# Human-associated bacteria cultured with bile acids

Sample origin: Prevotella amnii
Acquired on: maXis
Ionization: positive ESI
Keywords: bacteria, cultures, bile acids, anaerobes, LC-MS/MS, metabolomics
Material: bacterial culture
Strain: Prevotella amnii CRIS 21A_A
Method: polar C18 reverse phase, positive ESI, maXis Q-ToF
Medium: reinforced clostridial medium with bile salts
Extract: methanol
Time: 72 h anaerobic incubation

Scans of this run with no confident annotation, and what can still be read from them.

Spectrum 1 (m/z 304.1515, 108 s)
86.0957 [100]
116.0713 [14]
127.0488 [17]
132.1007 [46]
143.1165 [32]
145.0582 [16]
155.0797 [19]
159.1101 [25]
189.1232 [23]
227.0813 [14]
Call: Composition C12H22N3O6+; not identified further. A better scan would help confirm this.

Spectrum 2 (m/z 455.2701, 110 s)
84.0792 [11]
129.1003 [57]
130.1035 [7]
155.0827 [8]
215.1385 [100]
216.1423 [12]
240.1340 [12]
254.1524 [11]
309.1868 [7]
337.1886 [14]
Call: Tentative composition C21H36N5O6+. The selected precursor is its M+1 isotope peak.

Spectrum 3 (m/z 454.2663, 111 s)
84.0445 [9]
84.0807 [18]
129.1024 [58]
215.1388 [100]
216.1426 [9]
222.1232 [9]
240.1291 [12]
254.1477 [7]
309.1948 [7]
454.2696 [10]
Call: C21H36N5O6+; most likely C21H35N5O6 as [M+H]+. No structure assigned. A better scan would help confirm this.
Peak formulas, by exact mass: 454.2696: C21H36N5O6+ (precursor) | 240.1291: C6H18N5O5+ | 222.1232: C11H16N3O2+ | 215.1388: C10H19N2O3+ | 129.1024: C6H13N2O+ | 84.0807: C5H10N+ | 84.0445: C4H6NO+
Possible structures for C21H35N5O6 [M+H]+ (probability): CC(C)C(NC(=O)C1CCCN1C(=O)C(CCCCN)NC(=O)C1CCC(=O)N1)C(=O)O (in silico) (20%) | other (80%)
